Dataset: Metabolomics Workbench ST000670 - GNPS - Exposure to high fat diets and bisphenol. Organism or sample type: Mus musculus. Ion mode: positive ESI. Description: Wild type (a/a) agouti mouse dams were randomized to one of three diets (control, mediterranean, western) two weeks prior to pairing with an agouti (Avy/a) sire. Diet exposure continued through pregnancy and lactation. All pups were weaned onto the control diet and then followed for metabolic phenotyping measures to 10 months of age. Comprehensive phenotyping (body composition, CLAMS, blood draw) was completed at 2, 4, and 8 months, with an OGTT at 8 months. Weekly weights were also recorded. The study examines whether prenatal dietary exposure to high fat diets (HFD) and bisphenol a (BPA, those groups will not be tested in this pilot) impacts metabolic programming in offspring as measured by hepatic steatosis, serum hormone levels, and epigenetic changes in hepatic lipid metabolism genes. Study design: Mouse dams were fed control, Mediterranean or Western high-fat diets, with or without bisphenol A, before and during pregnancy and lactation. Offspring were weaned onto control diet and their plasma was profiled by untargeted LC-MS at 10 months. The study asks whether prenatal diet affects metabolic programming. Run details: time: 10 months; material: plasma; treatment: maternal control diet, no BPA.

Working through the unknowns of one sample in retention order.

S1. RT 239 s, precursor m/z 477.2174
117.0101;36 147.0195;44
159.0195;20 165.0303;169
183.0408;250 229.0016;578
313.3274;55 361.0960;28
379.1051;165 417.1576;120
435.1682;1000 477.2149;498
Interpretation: Fragment formulas: 435.1682 C19H33O7P2+, 379.1051 C15H25O7P2+, 229.0016 C5H11O6P2+, 165.0303 C5H10O4P+. Ion formula probably C22H39O7P2+. Estimated probability 0.74.

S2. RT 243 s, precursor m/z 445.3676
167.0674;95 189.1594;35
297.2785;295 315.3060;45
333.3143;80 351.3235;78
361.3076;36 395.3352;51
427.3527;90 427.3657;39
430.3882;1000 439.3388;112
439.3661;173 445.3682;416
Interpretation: Ion formula probably C29H49O3+. This ion alone may not settle the call.

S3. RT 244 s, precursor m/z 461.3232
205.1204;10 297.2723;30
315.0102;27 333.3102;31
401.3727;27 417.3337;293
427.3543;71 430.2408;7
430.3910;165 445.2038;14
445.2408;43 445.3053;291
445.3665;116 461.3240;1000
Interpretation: Composition C26H46NaO5+; not identified further. This ion alone may not settle the call.

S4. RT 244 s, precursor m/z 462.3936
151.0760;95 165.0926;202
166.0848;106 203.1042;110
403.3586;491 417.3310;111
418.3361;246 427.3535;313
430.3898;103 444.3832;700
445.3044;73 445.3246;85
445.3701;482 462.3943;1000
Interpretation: Ion formula probably C29H52NO3+. A better scan would help confirm this. Estimated probability 0.78.

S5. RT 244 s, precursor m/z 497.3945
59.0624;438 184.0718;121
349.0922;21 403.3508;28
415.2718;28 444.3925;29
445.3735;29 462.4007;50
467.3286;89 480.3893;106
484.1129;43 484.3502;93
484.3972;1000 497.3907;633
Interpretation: Ion formula probably C28H53N2O5+. This ion alone may not settle the call. Some main peaks are unassigned, so the spectrum may be mixed.

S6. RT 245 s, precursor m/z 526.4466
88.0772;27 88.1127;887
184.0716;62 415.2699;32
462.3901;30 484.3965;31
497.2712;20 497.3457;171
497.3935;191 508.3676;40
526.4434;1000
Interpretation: Candidate ion formulas, none certain: C31H60NO5+, score 0.41. By mass alone: 88.1127 C5H14N+.

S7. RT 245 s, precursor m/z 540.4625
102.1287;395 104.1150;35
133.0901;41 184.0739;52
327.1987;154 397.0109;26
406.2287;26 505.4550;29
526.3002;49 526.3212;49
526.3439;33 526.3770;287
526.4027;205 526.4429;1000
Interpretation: Candidate ion formulas, none certain: C32H62NO5+, score 0.21. By mass alone: 102.1287 C6H16N+.

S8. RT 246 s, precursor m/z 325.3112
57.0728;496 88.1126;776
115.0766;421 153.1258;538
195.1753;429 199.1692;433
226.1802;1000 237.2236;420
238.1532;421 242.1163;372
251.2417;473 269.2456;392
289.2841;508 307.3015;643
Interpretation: Mass differences fit H2O to 307.3015. By mass alone: 88.1126 C5H14N+.

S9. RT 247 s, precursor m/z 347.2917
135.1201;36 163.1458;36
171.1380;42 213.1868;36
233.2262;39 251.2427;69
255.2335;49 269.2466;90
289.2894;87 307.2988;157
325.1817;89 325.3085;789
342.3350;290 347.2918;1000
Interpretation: Composition C21H40NaO2+; not identified further. This ion alone may not settle the call.

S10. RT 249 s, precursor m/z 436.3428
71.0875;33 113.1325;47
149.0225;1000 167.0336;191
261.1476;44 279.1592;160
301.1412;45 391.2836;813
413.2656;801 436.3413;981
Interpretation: C26H46NO4+; most likely C26H42O4 as [M+NH4]+. No structure assigned. Class: Benzene and substituted derivatives. A better scan would help confirm this. Estimated probability 0.85.

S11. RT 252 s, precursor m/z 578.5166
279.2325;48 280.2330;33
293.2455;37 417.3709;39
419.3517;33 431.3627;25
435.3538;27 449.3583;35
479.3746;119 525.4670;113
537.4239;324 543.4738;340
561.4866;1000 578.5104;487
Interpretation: C36H68NO4+; most likely C36H64O4 as [M+NH4]+. No structure assigned. Estimated probability 0.83.
Structure candidates for C36H64O4 [M+NH4]+, most likely first: CCCCCCC1C=CC(CCCCCCCC(=O)O)C(C=CCCCCCCCC(=O)O)C1CCCCCC, p=0.30; CCCCCC=CCC1C(CCCCCC)C=CC(CCCCCCCC(=O)O)C1CCCCCCCC(=O)O, p=0.13; CCCCCC1C=CC(CCCCCCCCC(=O)O)C(C=CCCCCCCCCC(=O)O)C1CCCCC, p=0.09; something else, p=0.48

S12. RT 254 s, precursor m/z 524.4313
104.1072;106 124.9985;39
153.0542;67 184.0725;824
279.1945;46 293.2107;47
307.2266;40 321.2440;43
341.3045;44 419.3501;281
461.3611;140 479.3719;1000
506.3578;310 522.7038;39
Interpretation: Mass differences fit C2H7N to 479.3719. By mass alone: 104.1072 C5H14NO+.

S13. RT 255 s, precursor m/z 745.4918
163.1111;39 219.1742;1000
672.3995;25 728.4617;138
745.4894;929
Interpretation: Main product ions: 728.4617 C44H62N3O6+, 219.1742 C15H23O+. [M+NH4]+ of C44H61N3O6; best candidate, uncertain: CC(C)(C)c1cc(Cn2c(=O)n(Cc3cc(C(C)(C)C)c(O)c(C(C)(C)C)c3)c(=O)n(Cc3cc(C(C)(C)C)c(O)c(C(C)(C)C)c3)c2=O)ccc1O. Estimated probability 0.67.
Structure candidates for C44H61N3O6 [M+NH4]+, most likely first: CC(C)(C)c1cc(Cn2c(=O)n(Cc3cc(C(C)(C)C)c(O)c(C(C)(C)C)c3)c(=O)n(Cc3cc(C(C)(C)C)c(O)c(C(C)(C)C)c3)c2=O)ccc1O, p=0.67; something else, p=0.33

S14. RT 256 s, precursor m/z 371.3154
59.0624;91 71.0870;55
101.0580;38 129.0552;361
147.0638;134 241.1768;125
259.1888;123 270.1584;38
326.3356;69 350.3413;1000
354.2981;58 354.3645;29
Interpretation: Fragment formulas: 259.1888 C14H27O4+, 129.0552 C6H9O3+. C22H43O4+; most likely C22H42O4 as [M+H]+. No structure assigned. Some main peaks are unassigned, so the spectrum may be mixed.

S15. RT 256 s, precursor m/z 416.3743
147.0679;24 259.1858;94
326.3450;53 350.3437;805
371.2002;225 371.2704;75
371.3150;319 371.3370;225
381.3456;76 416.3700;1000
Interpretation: Main product ions: 371.3150 C22H43O4+, 350.3437 C23H44NO+. Ion formula probably C24H50NO4+. Estimated probability 0.68.
Structure candidates for C24H46O4 [M+NH4]+, most likely first: Dilauroyl peroxide, CCCCCCCCCCCC(=O)OOC(=O)CCCCCCCCCCC, p=0.28; something else, p=0.72

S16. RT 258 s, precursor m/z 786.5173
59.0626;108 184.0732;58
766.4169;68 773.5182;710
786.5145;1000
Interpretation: Ion formula probably C46H68N5O6+. This ion alone may not settle the call.

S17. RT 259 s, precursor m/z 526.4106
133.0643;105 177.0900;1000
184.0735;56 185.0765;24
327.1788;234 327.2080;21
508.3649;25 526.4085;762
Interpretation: Candidate ion formulas, none certain: C30H56NO6+, score 0.76. If C30H56NO6+: assigned ions: 327.1788 C17H27O6+, 177.0900 C11H13O2+, 133.0643 C9H9O+.

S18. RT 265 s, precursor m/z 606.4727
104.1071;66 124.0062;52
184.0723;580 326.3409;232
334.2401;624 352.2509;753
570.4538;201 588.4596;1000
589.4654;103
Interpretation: Mass differences fit H2O to 588.4596, 2 H2O to 570.4538. By mass alone: 104.1071 C5H14NO+.

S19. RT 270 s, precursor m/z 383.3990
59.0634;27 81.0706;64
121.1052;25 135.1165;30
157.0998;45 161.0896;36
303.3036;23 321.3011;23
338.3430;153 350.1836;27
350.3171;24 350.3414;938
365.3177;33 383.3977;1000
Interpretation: Fragments: 338.3430 C22H44NO+, 81.0706 C6H9+. C24H51N2O+; most likely C24H50N2O as [M+H]+. No structure assigned.

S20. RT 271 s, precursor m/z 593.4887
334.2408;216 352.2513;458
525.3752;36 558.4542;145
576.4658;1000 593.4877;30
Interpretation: Peaks explained: 576.4658 C32H66NO5S+, 352.2513 C17H38NO4S+, 334.2408 C17H36NO3S+. Tentatively Sulfobacin B, CC(C)CCCCCCCCCCCC(=O)NC(CS(=O)(=O)O)C(O)CCCCCCCCCCCC(C)C or a related isomer (C32H65NO5S, [M+NH4]+). Estimated probability 0.59.

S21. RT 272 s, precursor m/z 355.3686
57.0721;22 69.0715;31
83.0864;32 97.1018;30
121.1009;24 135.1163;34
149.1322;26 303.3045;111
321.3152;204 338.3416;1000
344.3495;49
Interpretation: Ion formula probably C22H47N2O+. Estimated probability 0.81.

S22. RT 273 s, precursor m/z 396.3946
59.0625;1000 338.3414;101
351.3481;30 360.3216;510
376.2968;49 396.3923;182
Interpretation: Ion formula probably C24H50N3O+. This ion alone may not settle the call. Some main peaks are unassigned, so the spectrum may be mixed.

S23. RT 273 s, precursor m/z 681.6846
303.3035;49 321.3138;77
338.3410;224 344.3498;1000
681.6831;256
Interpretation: Candidate ion formulas, none certain: C43H89N2O3+, score 0.76. The first would be C43H88N2O3 as [M+H]+. If C43H89N2O3+: fragments: 344.3498 C21H46NO2+, 338.3410 C22H44NO+, 321.3138 C22H41O+, 303.3035 C22H39+.

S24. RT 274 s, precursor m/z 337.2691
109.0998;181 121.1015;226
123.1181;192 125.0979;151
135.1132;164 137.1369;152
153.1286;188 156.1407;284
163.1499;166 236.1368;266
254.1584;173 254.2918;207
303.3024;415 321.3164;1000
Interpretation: By mass alone: 121.1015 C9H13+.

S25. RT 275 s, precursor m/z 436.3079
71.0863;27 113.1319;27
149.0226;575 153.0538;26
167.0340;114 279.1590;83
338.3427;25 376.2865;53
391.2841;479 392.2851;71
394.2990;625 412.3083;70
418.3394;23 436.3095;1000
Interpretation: Mass differences fit C2H2O to 394.2990, CH3NO to 391.2841.

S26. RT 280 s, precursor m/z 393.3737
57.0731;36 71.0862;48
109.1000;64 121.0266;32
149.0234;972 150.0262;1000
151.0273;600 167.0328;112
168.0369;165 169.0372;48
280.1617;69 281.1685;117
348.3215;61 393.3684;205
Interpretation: Composition C26H49O2+; not identified further. This ion alone may not settle the call. Some main peaks are unassigned, so the spectrum may be mixed.

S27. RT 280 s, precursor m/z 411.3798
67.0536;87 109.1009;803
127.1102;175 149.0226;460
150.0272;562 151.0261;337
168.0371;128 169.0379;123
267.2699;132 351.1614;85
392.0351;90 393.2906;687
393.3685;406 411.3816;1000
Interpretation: Fragments: 267.2699 C18H35O+, 109.1009 C8H13+. C26H51O3+; most likely C26H50O3 as [M+H]+. No structure assigned.

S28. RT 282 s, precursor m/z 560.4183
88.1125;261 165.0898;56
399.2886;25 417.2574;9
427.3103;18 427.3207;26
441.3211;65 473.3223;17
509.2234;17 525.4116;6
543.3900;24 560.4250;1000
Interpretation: By mass alone: 88.1125 C5H14N+.

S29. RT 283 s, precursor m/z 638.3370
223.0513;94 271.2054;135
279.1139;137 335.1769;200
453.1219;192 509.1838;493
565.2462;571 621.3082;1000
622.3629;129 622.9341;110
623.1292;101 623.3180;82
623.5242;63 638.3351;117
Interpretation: Peaks explained: 621.3082 C33H51O7P2+, 565.2462 C29H43O7P2+. Ion formula probably C33H54NO7P2+. Estimated probability 0.59.
Structure candidates for C33H50O7P2 [M+NH4]+, most likely first: CC(C)(C)c1ccc(OP2OCC3(CO2)COP(=O)(Oc2ccc(C(C)(C)C)cc2C(C)(C)C)OC3)c(C(C)(C)C)c1, p=0.39; something else, p=0.61
